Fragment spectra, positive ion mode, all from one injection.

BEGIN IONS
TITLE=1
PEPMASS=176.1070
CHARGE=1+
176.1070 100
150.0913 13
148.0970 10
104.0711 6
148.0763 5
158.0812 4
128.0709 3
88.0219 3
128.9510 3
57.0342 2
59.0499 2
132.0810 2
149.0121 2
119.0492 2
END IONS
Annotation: Best ion formula, uncertain: C11H14NO+. RT 0.9 min.

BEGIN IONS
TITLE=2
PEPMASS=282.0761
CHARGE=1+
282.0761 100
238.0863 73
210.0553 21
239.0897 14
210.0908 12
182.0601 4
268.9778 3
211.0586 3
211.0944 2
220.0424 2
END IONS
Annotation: Likely formula C16H11NO4 ([M+H]+, ion C16H12NO4+). RT 0.7 min.
Peak assignments: m/z 282.0761 C16H12NO4+ (precursor); m/z 238.0863 C15H12NO2+ loss of CO2; m/z 210.0908 C14H12NO+ loss of C2O3; m/z 210.0553 C13H8NO2+ loss of C3H4O2; m/z 182.0601 C12H8NO+

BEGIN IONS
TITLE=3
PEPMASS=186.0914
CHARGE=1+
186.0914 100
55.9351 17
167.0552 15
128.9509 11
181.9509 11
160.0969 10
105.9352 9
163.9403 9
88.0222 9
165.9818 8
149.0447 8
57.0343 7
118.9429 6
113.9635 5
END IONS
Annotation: Best ion formula, uncertain: C12H12NO+. RT 1.0 min.

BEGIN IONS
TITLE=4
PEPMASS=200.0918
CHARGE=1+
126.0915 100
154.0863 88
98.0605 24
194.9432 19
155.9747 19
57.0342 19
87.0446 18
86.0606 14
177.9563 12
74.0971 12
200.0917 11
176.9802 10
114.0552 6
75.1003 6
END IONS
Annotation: Likely formula C9H13NO4 ([M+H]+, ion C9H14NO4+). RT 0.7 min.
Peak assignments: m/z 200.0917 C9H14NO4+ (precursor); m/z 154.0863 C8H12NO2+ loss of CH2O2; m/z 126.0915 C7H12NO+ loss of C2H2O3; m/z 114.0552 C5H8NO2+ loss of C4H6O2; m/z 98.0605 C5H8NO+; m/z 87.0446 C4H7O2+; m/z 86.0606 C4H8NO+; m/z 57.0342 C3H5O+
Chance of each structure for C9H13NO4 [M+H]+: 4-(2,6-dioxopiperidin-1-yl)butanoic acid, O=C(O)CCCN1C(=O)CCCC1=O, p=12%; something else, p=88%

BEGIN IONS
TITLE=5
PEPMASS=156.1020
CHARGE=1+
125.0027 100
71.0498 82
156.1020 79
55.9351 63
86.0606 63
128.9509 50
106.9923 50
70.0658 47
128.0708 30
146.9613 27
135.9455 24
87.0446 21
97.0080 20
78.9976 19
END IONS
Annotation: Best ion formula, uncertain: C8H14NO2+. Some main peaks are unassigned, so the spectrum may be mixed. RT 0.9 min.

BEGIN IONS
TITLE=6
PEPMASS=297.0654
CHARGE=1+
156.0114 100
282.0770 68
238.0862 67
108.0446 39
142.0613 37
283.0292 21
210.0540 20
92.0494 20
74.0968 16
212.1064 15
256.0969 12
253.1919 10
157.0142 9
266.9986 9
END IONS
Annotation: Best ion formula, uncertain: C11H13N4O4S+. RT 1.1 min.
Peak assignments: m/z 156.0114 C6H6NO2S+; m/z 142.0613 C5H8N3O2+; m/z 108.0446 C6H6NO+; m/z 92.0494 C6H6N+
Chance of each structure for C11H12N4O4S [M+H]+: COc1ncnc(NS(=O)(=O)c2ccc(N)cc2)c1O (in silico), p=10%; COc1cc(NS(=O)(=O)c2ccc(N)cc2)[nH]c(=O)n1, p=10%; something else, p=80%

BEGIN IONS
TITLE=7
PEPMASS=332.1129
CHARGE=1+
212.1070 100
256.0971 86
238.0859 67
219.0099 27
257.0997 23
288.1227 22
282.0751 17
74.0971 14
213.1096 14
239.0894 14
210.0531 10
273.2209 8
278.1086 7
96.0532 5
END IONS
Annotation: Likely formula C17H17NO6 ([M+H]+, ion C17H18NO6+). RT 1.3 min.
Peak assignments: m/z 288.1227 C16H18NO4+ loss of CO2; m/z 256.0971 C15H14NO3+ loss of C2H4O3; m/z 238.0859 C15H12NO2+ loss of C2H6O4; m/z 212.1070 C14H14NO+
Chance of each structure for C17H17NO6 [M+H]+: COC(=O)c1ccccc1C1C(C(=O)O)=C(C)N=C(C)C1C(=O)O (in silico), p=14%; something else, p=86%

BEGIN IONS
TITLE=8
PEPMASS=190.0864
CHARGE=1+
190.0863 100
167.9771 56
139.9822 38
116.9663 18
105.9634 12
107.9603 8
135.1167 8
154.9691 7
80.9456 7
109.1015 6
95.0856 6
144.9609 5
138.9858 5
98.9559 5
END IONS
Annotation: Best ion formula, uncertain: C11H12NO2+. Some main peaks are unassigned, so the spectrum may be mixed. RT 1.2 min.

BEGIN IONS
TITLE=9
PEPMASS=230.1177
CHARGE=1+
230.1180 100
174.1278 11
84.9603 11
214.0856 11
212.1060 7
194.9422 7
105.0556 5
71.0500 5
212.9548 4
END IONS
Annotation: Best ion formula, uncertain: C14H16NO2+. RT 1.1 min.

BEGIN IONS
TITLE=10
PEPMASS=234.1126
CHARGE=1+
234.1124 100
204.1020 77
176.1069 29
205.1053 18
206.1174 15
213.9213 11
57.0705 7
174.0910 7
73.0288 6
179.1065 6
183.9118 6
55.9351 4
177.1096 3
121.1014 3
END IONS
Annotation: Likely formula C13H15NO3 ([M+H]+, ion C13H16NO3+). RT 1.2 min.
Peak assignments: m/z 234.1124 C13H16NO3+ (precursor); m/z 206.1174 C12H16NO2+ loss of CO; m/z 204.1020 C12H14NO2+ loss of CH2O; m/z 179.1065 C11H15O2+ loss of C2HNO; m/z 176.1069 C11H14NO+ loss of C2H2O2; m/z 174.0910 C11H12NO+ loss of C2H4O2; m/z 121.1014 C9H13+; m/z 73.0288 C3H5O2+; m/z 57.0705 C4H9+

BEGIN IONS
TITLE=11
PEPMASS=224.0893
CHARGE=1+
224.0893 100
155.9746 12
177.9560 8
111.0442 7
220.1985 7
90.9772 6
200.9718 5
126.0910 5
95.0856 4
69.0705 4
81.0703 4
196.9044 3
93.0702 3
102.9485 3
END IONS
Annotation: The ion is C9H15NNaO4+. Another ion of the same compound would help confirm this. RT 0.9 min.

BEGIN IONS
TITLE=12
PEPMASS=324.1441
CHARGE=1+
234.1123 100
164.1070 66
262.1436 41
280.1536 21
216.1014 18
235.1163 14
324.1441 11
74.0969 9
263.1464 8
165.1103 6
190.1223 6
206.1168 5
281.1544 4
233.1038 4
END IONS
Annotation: Best ion formula, uncertain: C16H22NO6+. RT 0.9 min.
Peak assignments: m/z 324.1441 C16H22NO6+ (precursor); m/z 262.1436 C15H20NO3+ loss of CH2O3; m/z 234.1123 C13H16NO3+ loss of C3H6O3; m/z 216.1014 C13H14NO2+; m/z 190.1223 C12H16NO+; m/z 164.1070 C10H14NO+; m/z 74.0969 C4H12N+

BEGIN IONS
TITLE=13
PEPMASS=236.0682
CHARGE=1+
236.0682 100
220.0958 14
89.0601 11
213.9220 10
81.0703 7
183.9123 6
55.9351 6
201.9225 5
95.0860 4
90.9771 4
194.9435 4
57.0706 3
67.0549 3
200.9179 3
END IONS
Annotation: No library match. Formula: undetermined. Fragments with one fitting formula: 95.0860 C7H11+, 89.0601 C4H9O2+, 81.0703 C6H9+. Commonly read as 89.0601 (polyethylene glycol unit), though other structures fit. RT 1.0 min.

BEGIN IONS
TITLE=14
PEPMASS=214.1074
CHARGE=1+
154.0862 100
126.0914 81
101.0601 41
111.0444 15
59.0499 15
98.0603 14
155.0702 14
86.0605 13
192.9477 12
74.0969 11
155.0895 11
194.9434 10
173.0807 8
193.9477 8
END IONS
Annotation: Likely formula C10H15NO4 ([M+H]+, ion C10H16NO4+). RT 1.5 min.
Peak assignments: m/z 173.0807 C8H13O4+ loss of C2H3N; m/z 155.0702 C8H11O3+ loss of C2H5NO; m/z 154.0862 C8H12NO2+ loss of C2H4O2; m/z 126.0914 C7H12NO+ loss of C3H4O3; m/z 111.0444 C6H7O2+; m/z 101.0601 C5H9O2+; m/z 98.0603 C5H8NO+; m/z 86.0605 C4H8NO+; m/z 74.0969 C4H12N+; m/z 59.0499 C3H7O+

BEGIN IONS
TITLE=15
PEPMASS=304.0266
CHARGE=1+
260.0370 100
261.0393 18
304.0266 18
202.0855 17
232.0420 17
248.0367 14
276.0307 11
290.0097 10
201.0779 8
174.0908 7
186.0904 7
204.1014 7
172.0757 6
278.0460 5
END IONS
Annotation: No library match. Formula: undetermined. Precursor loses CO2 to 260.0370. RT 0.9 min.

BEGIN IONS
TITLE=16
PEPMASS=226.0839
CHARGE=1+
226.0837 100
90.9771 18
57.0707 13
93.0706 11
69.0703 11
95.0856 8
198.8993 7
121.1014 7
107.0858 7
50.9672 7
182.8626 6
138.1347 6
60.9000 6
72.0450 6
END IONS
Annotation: The ion is C12H13NNaO2+. Another ion of the same compound would help confirm this. RT 0.9 min.
Peak assignments: m/z 226.0837 C12H13NNaO2+ (precursor); m/z 121.1014 C9H13+; m/z 107.0858 C8H11+; m/z 95.0856 C7H11+; m/z 93.0706 C7H9+; m/z 72.0450 C3H6NO+; m/z 69.0703 C5H9+; m/z 57.0707 C4H9+

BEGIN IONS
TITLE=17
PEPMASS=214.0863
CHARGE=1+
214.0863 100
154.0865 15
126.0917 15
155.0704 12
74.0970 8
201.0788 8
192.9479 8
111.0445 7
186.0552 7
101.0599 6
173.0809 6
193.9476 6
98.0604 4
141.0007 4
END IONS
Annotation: Best ion formula, uncertain: C13H12NO2+. RT 1.4 min.

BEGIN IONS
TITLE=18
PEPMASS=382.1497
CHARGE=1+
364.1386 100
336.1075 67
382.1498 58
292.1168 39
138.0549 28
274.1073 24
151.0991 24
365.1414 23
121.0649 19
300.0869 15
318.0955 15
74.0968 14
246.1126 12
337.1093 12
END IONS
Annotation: Likely formula C18H23NO8 ([M+H]+, ion C18H24NO8+). RT 1.3 min.
Peak assignments: m/z 382.1498 C18H24NO8+ (precursor); m/z 336.1075 C16H18NO7+ loss of C2H6O; m/z 300.0869 C16H14NO5+ loss of C2H10O3; m/z 274.1073 C15H16NO4+; m/z 246.1126 C14H16NO3+; m/z 151.0991 C9H13NO+•; m/z 138.0549 C7H8NO2+; m/z 121.0649 C8H9O+; m/z 74.0968 C4H12N+

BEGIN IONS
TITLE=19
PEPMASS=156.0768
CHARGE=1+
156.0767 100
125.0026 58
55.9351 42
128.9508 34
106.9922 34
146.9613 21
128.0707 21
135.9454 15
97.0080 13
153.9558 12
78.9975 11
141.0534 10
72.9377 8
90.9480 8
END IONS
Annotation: Best ion formula, uncertain: C6H10N3O2+. This spectrum alone may not be enough to confirm it. Some main peaks are unassigned, so the spectrum may be mixed. RT 0.7 min.

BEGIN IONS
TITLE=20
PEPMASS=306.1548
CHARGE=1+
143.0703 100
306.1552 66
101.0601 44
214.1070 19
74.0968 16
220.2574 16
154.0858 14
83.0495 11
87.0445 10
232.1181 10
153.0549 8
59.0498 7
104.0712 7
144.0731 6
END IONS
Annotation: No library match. Ranked ion formulas (unconfirmed): C13H24NO7+ 0.62. Assuming C13H24NO7+: fragments: 232.1181 C10H18NO5+, 214.1070 C10H16NO4+, 154.0858 C8H12NO2+, 153.0549 C8H9O3+, 143.0703 C7H11O3+, 101.0601 C5H9O2+, 87.0445 C4H7O2+, 83.0495 C5H7O+, 59.0498 C3H7O+. RT 0.8 min.

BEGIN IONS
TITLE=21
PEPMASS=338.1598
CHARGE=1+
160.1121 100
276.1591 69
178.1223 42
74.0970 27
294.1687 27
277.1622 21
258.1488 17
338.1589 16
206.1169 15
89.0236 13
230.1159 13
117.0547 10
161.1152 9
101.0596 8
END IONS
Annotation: Likely formula C17H23NO6 ([M+H]+, ion C17H24NO6+). RT 0.8 min.
Peak assignments: m/z 338.1589 C17H24NO6+ (precursor); m/z 276.1591 C16H22NO3+ loss of CH2O3; m/z 258.1488 C16H20NO2+ loss of CH4O4; m/z 206.1169 C12H16NO2+; m/z 178.1223 C11H16NO+; m/z 160.1121 C11H14N+; m/z 117.0547 C5H9O3+; m/z 101.0596 C5H9O2+; m/z 89.0236 C3H5O3+; m/z 74.0970 C4H12N+

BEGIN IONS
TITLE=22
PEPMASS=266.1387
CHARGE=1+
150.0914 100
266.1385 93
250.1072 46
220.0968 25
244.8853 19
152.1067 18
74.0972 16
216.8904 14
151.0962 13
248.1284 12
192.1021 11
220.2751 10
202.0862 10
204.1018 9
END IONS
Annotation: Best ion formula, uncertain: C14H20NO4+. RT 1.1 min.
Peak assignments: m/z 266.1385 C14H20NO4+ (precursor); m/z 250.1072 C13H16NO4+ loss of CH4; m/z 248.1284 C14H18NO3+ loss of H2O; m/z 220.0968 C12H14NO3+ loss of C2H6O; m/z 204.1018 C12H14NO2+ loss of C2H6O2; m/z 202.0862 C12H12NO2+ loss of C2H8O2; m/z 192.1021 C11H14NO2+ loss of C3H6O2; m/z 152.1067 C9H14NO+; m/z 150.0914 C9H12NO+; m/z 74.0972 C4H12N+

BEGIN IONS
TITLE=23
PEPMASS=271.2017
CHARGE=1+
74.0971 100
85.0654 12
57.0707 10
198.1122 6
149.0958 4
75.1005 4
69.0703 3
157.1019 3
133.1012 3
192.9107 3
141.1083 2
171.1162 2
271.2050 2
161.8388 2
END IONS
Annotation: Best ion formula, uncertain: C14H27N2O3+. Another ion of the same compound would help confirm this. RT 1.1 min.
Peak assignments: m/z 271.2050 C14H27N2O3+ (precursor); m/z 198.1122 C10H16NO3+ loss of C4H11N; m/z 85.0654 C5H9O+; m/z 74.0971 C4H12N+; m/z 57.0707 C4H9+

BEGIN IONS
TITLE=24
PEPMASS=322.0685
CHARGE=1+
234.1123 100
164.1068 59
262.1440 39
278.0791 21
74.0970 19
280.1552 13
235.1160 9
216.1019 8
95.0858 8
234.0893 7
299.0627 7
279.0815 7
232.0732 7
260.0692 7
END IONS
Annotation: The ion is C16H13NNaO5+. Another ion of the same compound would help confirm this. Some main peaks are unassigned, so the spectrum may be mixed. RT 1.0 min.

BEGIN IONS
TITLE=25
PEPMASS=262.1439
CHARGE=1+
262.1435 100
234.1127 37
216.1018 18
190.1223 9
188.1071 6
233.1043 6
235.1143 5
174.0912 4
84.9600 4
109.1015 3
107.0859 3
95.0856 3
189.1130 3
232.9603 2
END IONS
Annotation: Likely formula C15H19NO3 ([M+H]+, ion C15H20NO3+). RT 0.9 min.
Peak assignments: m/z 262.1435 C15H20NO3+ (precursor); m/z 234.1127 C13H16NO3+ loss of C2H4; m/z 233.1043 C13H15NO3+•; m/z 216.1018 C13H14NO2+ loss of C2H6O; m/z 190.1223 C12H16NO+ loss of C3H4O2; m/z 188.1071 C12H14NO+ loss of C3H6O2; m/z 174.0912 C11H12NO+ loss of C4H8O2; m/z 109.1015 C8H13+; m/z 107.0859 C8H11+; m/z 95.0856 C7H11+
Chance of each structure for C15H19NO3 [M+H]+: ethyl 1-ethyl-5-methoxy-2-methyl-1H-indole-3-carboxylate, CCOC(=O)c1c(C)n(CC)c2ccc(OC)cc12, p=10%; ethyl 1-ethyl-5-hydroxy-2,6-dimethylindole-3-carboxylate, CCOC(=O)c1c(C)n(CC)c2cc(C)c(O)cc12, p=5%; ethyl 5-hydroxy-2-methyl-1-propylindole-3-carboxylate, CCCn1c(C)c(C(=O)OCC)c2cc(O)ccc21, p=3%; something else, p=82%

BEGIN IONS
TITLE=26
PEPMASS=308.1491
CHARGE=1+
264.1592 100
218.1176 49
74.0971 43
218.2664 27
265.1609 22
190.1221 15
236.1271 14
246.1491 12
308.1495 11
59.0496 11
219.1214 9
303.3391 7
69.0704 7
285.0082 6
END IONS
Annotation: Likely formula C16H21NO5 ([M+H]+, ion C16H22NO5+). RT 0.7 min.
Peak assignments: m/z 308.1495 C16H22NO5+ (precursor); m/z 264.1592 C15H22NO3+ loss of CO2; m/z 246.1491 C15H20NO2+ loss of CH2O3; m/z 218.1176 C13H16NO2+ loss of C3H6O3; m/z 190.1221 C12H16NO+; m/z 74.0971 C4H12N+; m/z 69.0704 C5H9+; m/z 59.0496 C3H7O+

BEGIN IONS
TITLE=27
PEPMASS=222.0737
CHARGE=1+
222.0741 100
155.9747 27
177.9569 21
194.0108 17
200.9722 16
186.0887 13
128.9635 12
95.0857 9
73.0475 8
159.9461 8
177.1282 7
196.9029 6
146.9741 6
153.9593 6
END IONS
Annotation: Best ion formula, uncertain: C9H13NNaO4+. Another ion of the same compound would help confirm this. RT 0.7 min.

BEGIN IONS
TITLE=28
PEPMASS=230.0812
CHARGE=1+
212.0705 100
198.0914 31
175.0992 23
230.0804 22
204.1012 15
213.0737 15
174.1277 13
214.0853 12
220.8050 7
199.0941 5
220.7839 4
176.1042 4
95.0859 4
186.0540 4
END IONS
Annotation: Likely formula C13H11NO3 ([M+H]+, ion C13H12NO3+). RT 1.3 min.

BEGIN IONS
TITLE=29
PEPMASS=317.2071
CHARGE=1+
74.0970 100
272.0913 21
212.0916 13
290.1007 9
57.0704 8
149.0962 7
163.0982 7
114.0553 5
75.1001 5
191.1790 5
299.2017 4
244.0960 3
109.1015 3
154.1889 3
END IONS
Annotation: Best ion formula, uncertain: C15H29N2O5+. Another ion of the same compound would help confirm this. RT 1.0 min.
Peak assignments: m/z 191.1790 C14H23+; m/z 149.0962 C10H13O+; m/z 114.0553 C5H8NO2+; m/z 74.0970 C4H12N+; m/z 57.0704 C4H9+

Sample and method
Mass spectrometer: Q Exactive HF
Preparation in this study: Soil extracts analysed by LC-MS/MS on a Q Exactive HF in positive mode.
Run type: pooled QC
Study: Tuebingen Forest Soil Meta-Metabolome
Tags: Soil, Meta-Metabolome
Accession: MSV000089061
